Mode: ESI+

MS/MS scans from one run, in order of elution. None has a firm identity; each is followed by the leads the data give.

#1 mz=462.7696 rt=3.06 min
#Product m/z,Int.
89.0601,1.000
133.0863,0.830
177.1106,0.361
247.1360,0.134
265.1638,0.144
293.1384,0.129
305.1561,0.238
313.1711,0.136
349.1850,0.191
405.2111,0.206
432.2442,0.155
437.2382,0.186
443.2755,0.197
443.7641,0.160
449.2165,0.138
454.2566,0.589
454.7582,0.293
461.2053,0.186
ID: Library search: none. No formula scored well.

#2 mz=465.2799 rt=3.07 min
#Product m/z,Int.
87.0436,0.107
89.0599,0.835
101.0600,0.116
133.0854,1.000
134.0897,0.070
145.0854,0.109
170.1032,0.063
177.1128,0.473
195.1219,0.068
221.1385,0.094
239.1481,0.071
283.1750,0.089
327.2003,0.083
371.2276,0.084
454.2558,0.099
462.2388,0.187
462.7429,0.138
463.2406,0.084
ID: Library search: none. No formula scored well. Fragments with one fitting formula: 145.0854 C7H13O3+, 133.0854 C6H13O3+, 101.0600 C5H9O2+, 89.0599 C4H9O2+, 87.0436 C4H7O2+.

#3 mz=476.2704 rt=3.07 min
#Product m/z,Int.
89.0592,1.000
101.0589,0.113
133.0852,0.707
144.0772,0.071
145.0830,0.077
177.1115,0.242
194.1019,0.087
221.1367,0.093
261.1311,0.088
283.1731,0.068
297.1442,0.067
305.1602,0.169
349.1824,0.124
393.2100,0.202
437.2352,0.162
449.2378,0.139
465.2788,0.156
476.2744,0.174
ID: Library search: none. No formula scored well. Fragments with one fitting formula: 133.0852 C6H13O3+, 89.0592 C4H9O2+.

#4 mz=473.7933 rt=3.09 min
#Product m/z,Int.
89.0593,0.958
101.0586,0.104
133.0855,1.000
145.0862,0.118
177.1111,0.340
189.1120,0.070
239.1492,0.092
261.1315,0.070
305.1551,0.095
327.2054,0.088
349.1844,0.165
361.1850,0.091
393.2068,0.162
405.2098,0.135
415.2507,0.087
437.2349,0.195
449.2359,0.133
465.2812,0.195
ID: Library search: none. No formula scored well. Fragments with one fitting formula: 133.0855 C6H13O3+, 89.0593 C4H9O2+.

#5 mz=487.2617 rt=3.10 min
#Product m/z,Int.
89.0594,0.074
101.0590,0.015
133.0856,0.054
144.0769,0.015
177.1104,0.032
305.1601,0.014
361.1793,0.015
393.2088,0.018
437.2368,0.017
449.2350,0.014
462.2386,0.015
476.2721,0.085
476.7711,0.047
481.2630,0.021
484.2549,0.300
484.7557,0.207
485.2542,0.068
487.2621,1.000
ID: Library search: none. No formula scored well. Fragments with one fitting formula: 133.0856 C6H13O3+, 89.0594 C4H9O2+.

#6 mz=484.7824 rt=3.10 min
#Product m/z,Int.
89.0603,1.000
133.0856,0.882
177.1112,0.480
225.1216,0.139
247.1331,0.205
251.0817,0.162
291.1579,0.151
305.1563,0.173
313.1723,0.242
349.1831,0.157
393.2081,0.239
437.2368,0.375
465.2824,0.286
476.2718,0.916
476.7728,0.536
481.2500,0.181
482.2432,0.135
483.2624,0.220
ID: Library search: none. No formula scored well. Fragments with one fitting formula: 133.0856 C6H13O3+.

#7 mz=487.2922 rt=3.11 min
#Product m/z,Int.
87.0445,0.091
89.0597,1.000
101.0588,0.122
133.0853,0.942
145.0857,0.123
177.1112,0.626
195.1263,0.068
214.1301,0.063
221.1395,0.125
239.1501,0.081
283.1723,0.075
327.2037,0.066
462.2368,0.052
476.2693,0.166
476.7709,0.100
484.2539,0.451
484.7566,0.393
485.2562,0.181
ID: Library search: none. No formula scored well. Fragments with one fitting formula: 145.0857 C7H13O3+, 133.0853 C6H13O3+, 89.0597 C4H9O2+.

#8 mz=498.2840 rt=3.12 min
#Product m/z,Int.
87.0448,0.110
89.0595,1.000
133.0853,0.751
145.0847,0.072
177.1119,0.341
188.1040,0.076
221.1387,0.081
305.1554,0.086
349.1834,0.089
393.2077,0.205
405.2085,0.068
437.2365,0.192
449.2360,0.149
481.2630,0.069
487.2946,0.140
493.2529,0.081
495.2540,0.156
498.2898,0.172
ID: Best ion formula, uncertain: C29H40NO6+. This scan alone may not settle the call. Confidence 0.81.
Fragment ions: 145.0847 C7H13O3+; 393.2077 C28H27NO+•

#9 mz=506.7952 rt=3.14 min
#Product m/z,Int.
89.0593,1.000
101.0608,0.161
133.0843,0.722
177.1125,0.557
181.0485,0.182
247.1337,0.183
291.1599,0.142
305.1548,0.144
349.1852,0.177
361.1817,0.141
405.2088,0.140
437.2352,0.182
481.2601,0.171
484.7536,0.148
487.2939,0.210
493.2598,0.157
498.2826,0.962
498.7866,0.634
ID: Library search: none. No formula scored well. Fragments with one fitting formula: 89.0593 C4H9O2+.

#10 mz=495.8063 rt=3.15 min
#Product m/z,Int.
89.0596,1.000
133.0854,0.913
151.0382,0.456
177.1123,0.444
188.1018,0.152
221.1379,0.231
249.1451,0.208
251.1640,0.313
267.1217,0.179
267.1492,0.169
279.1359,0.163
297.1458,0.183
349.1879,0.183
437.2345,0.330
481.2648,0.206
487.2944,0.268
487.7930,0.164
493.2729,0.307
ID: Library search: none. No formula scored well. Fragments with one fitting formula: 133.0854 C6H13O3+, 89.0596 C4H9O2+.

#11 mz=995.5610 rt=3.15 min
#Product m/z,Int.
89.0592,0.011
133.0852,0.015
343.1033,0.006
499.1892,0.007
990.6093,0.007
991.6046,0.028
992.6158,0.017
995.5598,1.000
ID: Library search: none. No formula scored well. Fragments with one fitting formula: 133.0852 C6H13O3+, 89.0592 C4H9O2+.

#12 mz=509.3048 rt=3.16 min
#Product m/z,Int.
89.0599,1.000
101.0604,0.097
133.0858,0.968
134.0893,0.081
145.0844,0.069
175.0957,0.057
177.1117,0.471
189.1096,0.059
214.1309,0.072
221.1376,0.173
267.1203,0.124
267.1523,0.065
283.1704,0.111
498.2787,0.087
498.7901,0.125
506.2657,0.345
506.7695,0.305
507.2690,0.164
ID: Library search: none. No formula scored well. Fragments with one fitting formula: 133.0858 C6H13O3+, 89.0599 C4H9O2+.

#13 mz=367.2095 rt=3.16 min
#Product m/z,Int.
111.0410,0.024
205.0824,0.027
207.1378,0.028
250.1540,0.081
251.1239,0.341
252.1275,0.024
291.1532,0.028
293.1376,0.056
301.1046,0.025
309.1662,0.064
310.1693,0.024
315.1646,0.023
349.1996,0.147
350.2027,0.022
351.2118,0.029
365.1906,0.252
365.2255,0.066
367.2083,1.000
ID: Best ion formula, uncertain: C18H32NaO6+.

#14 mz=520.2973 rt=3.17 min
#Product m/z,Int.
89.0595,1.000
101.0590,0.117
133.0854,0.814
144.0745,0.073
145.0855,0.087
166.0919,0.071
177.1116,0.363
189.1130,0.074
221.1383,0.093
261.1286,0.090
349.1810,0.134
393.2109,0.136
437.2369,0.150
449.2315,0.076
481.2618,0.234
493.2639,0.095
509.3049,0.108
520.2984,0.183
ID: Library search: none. No formula scored well. Fragments with one fitting formula: 145.0855 C7H13O3+, 133.0854 C6H13O3+, 89.0595 C4H9O2+.

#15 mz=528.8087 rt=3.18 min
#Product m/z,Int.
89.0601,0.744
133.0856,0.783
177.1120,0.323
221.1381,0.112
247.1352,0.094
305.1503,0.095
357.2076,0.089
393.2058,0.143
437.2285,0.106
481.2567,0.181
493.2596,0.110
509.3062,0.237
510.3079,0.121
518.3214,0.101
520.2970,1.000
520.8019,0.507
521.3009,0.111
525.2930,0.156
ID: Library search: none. No formula scored well. Fragments with one fitting formula: 133.0856 C6H13O3+, 89.0601 C4H9O2+.

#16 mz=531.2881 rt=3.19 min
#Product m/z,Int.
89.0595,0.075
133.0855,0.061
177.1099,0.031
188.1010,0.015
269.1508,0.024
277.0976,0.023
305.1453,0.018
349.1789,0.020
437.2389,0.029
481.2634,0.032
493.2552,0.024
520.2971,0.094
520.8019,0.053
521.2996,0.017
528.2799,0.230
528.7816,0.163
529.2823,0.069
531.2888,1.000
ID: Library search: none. No formula scored well. Fragments with one fitting formula: 133.0855 C6H13O3+, 89.0595 C4H9O2+.

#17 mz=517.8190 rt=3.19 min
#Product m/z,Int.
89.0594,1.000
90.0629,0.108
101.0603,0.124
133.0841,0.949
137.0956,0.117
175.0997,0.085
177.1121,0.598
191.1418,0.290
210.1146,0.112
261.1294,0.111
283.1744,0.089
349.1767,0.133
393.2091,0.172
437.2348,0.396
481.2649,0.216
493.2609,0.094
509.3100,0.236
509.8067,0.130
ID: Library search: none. No formula scored well. Fragments with one fitting formula: 137.0956 C9H13O+, 89.0594 C4H9O2+.

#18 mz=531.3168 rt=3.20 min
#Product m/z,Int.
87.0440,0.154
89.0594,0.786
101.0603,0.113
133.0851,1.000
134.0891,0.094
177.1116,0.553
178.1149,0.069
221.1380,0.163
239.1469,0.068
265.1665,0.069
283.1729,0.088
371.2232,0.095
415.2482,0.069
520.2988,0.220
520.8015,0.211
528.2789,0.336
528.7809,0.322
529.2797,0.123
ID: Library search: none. No formula scored well. Fragments with one fitting formula: 89.0594 C4H9O2+, 87.0440 C4H7O2+.

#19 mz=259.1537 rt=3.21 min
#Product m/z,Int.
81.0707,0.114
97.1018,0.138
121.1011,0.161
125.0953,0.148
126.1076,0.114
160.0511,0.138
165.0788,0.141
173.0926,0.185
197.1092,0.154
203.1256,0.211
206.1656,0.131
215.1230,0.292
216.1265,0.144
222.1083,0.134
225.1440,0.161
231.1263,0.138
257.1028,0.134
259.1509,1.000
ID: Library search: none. No formula scored well. Fragments with one fitting formula: 121.1011 C9H13+.

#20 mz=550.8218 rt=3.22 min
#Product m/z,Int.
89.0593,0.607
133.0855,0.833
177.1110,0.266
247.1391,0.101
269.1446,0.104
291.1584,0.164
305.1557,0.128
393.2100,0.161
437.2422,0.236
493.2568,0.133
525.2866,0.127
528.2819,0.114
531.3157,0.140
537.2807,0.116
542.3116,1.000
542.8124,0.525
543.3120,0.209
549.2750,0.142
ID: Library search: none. No formula scored well. Fragments with one fitting formula: 133.0855 C6H13O3+, 89.0593 C4H9O2+.

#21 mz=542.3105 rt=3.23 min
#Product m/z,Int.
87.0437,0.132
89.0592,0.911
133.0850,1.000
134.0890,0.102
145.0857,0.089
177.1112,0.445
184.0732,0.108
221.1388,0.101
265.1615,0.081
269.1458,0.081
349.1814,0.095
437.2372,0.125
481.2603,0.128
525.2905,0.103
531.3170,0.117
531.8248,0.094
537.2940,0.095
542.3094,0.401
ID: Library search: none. No formula scored well. Fragments with one fitting formula: 145.0857 C7H13O3+, 89.0592 C4H9O2+, 87.0437 C4H7O2+.

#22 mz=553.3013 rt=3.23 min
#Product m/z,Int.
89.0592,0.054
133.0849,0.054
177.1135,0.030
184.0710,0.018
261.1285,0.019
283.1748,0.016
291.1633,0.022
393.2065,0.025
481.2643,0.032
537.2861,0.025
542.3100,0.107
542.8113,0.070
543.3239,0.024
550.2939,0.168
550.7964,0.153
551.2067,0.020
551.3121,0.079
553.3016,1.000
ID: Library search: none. No formula scored well. Fragments with one fitting formula: 89.0592 C4H9O2+.

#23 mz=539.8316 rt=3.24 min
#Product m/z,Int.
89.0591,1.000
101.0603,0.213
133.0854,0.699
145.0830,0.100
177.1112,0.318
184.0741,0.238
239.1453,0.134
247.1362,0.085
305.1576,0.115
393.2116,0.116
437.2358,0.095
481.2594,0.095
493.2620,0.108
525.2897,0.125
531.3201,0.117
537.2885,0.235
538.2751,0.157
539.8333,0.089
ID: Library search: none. No formula scored well. Fragments with one fitting formula: 133.0854 C6H13O3+, 89.0591 C4H9O2+.

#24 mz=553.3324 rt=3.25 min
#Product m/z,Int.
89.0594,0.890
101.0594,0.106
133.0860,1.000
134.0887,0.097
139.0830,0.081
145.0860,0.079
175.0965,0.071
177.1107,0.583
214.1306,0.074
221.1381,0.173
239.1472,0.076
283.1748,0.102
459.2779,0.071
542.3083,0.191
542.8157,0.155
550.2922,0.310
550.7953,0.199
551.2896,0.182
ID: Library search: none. No formula scored well. Fragments with one fitting formula: 145.0860 C7H13O3+, 133.0860 C6H13O3+, 101.0594 C5H9O2+, 89.0594 C4H9O2+.

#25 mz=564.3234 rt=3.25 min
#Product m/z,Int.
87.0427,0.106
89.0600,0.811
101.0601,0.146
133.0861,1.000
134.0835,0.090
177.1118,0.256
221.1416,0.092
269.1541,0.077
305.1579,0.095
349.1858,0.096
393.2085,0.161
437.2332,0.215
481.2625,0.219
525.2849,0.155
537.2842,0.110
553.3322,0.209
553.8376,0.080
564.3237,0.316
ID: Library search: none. No formula scored well. Fragments with one fitting formula: 133.0861 C6H13O3+, 89.0600 C4H9O2+.
